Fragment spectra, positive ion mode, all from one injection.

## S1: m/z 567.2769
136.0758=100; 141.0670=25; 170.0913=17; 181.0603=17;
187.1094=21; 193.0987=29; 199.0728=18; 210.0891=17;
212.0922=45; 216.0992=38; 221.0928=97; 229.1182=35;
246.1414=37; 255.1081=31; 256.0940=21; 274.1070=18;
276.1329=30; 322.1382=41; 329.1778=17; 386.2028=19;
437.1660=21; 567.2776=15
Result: Small ions: 136.0758 C8H10NO+. Commonly read as 136.0758 (tyrosine immonium), though other structures fit. RT = 2.8 min

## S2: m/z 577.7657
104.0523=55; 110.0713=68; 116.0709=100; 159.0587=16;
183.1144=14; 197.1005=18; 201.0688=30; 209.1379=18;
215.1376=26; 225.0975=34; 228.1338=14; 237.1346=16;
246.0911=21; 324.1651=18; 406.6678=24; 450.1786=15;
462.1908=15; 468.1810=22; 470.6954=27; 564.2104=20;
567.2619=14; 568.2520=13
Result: Small ions: 116.0709 C5H10NO2+, 110.0713 C5H8N3+. Commonly read as 110.0713 (histidine immonium), though other structures fit. RT = 2.8 min

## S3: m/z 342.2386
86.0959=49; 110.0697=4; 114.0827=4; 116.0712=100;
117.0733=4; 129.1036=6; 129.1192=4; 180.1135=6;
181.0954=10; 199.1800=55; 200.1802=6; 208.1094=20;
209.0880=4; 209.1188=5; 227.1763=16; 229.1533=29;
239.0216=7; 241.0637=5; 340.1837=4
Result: C17H32N3O4+; most likely C17H31N3O4 as [M+H]+. No structure assigned. RT = 2.8 min.
Chance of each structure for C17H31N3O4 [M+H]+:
- Ile-Ile-Pro, CCC(C)C(N)C(=O)NC(C(=O)N1CCCC1C(=O)O)C(C)CC: 20%
- Leu-Ile-Pro, CCC(C)C(NC(=O)C(N)CC(C)C)C(=O)N1CCCC1C(=O)O: 19%
- Ile-Leu-Pro, CCC(C)C(N)C(=O)NC(CC(C)C)C(=O)N1CCCC1C(=O)O: 16%
- Leu-Leu-Pro, CC(C)CC(N)C(=O)NC(CC(C)C)C(=O)N1CCCC1C(=O)O: 12%
- none of these: 33%

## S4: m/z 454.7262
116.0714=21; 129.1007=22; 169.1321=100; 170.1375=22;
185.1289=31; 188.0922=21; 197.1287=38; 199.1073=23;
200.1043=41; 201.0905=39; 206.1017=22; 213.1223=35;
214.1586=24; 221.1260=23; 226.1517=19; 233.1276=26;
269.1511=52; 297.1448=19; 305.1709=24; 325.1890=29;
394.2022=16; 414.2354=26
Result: Small ions: 116.0714 C5H10NO2+. RT = 2.9 min

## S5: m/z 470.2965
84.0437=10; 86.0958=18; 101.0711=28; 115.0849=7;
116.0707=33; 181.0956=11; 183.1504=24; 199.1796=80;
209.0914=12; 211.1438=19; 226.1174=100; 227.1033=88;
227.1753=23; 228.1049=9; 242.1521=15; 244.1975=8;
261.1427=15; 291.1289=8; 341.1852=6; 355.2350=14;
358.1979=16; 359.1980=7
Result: Main product ions: 227.1753 C12H23N2O2+, 227.1033 C10H15N2O4+, 116.0707 C5H10NO2+, 101.0711 C4H9N2O+. C22H40N5O6+; most likely C22H39N5O6 as [M+H]+. No structure assigned. RT = 2.9 min

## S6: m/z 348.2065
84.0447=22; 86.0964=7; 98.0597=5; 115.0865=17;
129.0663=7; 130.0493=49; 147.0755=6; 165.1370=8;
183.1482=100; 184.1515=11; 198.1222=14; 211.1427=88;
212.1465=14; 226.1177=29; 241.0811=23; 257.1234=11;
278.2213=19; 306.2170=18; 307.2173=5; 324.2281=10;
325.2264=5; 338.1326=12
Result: Small ions: 130.0493 C5H8NO3+, 115.0865 C5H11N2O+, 86.0964 C5H12N+, 84.0447 C4H6NO+. Commonly read as 84.0447 (glutamate or glutamine fragment), though other structures fit. RT = 3.0 min

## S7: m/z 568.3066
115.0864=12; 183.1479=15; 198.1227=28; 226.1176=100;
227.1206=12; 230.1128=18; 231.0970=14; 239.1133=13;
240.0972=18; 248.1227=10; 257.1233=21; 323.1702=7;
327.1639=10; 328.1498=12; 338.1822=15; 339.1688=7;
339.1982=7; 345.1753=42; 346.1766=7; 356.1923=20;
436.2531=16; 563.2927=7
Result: Small ions: 115.0864 C5H11N2O+. RT = 3.0 min

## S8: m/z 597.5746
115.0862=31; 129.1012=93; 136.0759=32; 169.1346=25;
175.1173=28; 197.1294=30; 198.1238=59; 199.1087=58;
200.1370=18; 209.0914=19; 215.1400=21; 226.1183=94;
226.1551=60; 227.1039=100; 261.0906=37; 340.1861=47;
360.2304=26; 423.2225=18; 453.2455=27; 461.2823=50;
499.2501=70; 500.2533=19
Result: Small ions: 136.0759 C8H10NO+, 115.0862 C5H11N2O+. Commonly read as 136.0759 (tyrosine immonium), though other structures fit. RT = 3.1 min

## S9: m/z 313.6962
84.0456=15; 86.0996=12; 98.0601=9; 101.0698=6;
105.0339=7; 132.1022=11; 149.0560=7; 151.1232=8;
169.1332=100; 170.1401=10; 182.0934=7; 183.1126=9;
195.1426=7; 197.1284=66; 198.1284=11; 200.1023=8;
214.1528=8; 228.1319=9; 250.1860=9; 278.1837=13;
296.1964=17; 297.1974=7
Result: Small ions: 98.0601 C5H8NO+. RT = 3.1 min

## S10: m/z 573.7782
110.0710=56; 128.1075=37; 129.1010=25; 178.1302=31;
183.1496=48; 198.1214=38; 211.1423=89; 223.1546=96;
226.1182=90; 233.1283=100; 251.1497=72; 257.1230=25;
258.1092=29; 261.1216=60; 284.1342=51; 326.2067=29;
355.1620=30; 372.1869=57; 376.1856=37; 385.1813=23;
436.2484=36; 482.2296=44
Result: Small ions: 128.1075 C7H14NO+, 110.0710 C5H8N3+. Commonly read as 110.0710 (histidine immonium), though other structures fit. RT = 3.2 min

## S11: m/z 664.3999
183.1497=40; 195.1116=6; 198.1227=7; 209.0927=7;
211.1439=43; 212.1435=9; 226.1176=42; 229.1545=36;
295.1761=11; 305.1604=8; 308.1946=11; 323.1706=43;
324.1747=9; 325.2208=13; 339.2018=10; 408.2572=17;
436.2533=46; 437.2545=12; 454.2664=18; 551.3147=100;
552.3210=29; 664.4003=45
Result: Fragments: 454.2664 C21H36N5O6+, 229.1545 C11H21N2O3+, 211.1439 C11H19N2O2+, 183.1497 C10H19N2O+. C32H54N7O8+; most likely C32H53N7O8 as [M+H]+. No structure assigned. RT = 3.2 min

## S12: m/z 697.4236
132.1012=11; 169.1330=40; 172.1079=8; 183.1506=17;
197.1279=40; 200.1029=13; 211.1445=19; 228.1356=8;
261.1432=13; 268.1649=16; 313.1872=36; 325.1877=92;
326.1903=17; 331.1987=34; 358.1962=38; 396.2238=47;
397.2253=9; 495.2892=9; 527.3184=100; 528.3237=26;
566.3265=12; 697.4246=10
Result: Small ions: 172.1079 C7H14N3O2+. RT = 3.3 min

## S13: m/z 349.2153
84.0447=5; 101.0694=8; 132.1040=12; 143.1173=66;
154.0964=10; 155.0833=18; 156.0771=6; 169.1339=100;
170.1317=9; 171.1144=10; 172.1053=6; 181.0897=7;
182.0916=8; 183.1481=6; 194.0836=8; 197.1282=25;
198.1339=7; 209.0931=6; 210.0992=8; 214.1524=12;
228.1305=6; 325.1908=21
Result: Small ions: 169.1339 C9H17N2O+, 84.0447 C4H6NO+. RT = 3.3 min

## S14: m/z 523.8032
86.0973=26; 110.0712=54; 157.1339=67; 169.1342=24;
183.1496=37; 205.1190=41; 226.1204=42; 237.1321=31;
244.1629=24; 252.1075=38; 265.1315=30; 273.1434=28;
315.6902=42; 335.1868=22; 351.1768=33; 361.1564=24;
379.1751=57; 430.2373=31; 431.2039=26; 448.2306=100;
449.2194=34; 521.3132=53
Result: Small ions: 169.1342 C9H17N2O+, 157.1339 C8H17N2O+, 110.0712 C5H8N3+. Commonly read as 110.0712 (histidine immonium), though other structures fit. RT = 3.3 min

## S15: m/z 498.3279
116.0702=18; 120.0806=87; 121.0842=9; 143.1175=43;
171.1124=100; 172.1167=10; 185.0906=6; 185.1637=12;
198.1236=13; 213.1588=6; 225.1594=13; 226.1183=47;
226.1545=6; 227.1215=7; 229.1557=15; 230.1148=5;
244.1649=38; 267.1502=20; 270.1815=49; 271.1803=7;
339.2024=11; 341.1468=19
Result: Peaks explained: 270.1815 C13H24N3O3+, 171.1124 C8H15N2O2+, 120.0806 C8H10N+. Tentative composition C24H44N5O6+. RT = 3.4 min

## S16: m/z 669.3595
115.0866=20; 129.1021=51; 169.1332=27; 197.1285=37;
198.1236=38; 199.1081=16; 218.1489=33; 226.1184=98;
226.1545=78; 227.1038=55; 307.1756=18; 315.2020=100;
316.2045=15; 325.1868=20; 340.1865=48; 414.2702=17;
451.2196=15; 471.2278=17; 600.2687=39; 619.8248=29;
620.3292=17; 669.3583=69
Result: Small ions: 115.0866 C5H11N2O+. RT = 3.4 min

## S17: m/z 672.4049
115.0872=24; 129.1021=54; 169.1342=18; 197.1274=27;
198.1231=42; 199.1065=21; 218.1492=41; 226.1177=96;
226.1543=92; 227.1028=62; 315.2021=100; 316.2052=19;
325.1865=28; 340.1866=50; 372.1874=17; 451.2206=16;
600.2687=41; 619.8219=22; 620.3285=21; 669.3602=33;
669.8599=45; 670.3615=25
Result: Small ions: 169.1342 C9H17N2O+, 115.0872 C5H11N2O+. RT = 3.4 min

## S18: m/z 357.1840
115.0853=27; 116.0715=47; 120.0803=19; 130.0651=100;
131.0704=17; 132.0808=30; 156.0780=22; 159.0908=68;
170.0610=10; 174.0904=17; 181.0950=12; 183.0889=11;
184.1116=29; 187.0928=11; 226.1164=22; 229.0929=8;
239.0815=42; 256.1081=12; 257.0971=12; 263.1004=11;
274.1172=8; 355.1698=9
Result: Small ions: 132.0808 C9H10N+, 130.0651 C9H8N+, 120.0803 C8H10N+, 116.0715 C5H10NO2+. Commonly read as 130.0651 (indole methylene), 120.0803 (phenylalanine immonium), though other structures fit. RT = 3.4 min

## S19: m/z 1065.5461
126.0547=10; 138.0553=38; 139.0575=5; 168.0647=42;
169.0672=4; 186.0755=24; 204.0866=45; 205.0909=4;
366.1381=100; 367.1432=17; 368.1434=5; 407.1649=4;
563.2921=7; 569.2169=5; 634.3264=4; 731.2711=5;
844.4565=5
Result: Fragment formulas: 204.0866 C8H14NO5+, 186.0755 C8H12NO4+, 168.0647 C8H10NO3+, 138.0553 C7H8NO2+. Tentative composition C48H77N10O17+. RT = 3.5 min

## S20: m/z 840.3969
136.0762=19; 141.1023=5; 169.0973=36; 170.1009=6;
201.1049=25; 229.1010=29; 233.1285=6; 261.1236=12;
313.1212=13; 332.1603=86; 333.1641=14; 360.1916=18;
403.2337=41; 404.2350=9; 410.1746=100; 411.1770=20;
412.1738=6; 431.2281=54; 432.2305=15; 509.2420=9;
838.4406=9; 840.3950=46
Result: Small ions: 169.0973 C8H13N2O2+, 141.1023 C7H13N2O+, 136.0762 C8H10NO+. Commonly read as 136.0762 (tyrosine immonium), though other structures fit. RT = 3.5 min

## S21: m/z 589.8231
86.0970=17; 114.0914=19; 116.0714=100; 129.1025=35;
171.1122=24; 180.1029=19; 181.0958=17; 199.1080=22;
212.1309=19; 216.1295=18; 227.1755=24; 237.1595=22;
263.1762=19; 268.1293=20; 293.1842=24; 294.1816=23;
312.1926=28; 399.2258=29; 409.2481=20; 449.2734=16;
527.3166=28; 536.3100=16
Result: Small ions: 129.1025 C6H13N2O+, 116.0714 C5H10NO2+, 114.0914 C6H12NO+, 86.0970 C5H12N+. Commonly read as 86.0970 (leucine or isoleucine immonium), though other structures fit. RT = 3.6 min

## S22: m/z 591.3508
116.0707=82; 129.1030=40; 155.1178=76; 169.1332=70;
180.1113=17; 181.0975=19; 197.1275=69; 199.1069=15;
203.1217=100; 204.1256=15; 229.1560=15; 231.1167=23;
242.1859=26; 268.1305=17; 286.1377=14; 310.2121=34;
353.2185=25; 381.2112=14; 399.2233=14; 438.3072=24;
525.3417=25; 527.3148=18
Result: Small ions: 129.1030 C6H13N2O+, 116.0707 C5H10NO2+. RT = 3.6 min

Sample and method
Species: Homo sapiens
Mass spectrometer: maXis
Study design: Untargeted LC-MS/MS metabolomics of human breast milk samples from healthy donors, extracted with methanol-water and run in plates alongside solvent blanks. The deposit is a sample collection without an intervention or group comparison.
Run details: material: breast milk; method: positive ESI, C18 RP-UPLC, maXis Impact, 5 uL injection; clinical group: healthy; extract: methanol-water (4:1)
MassIVE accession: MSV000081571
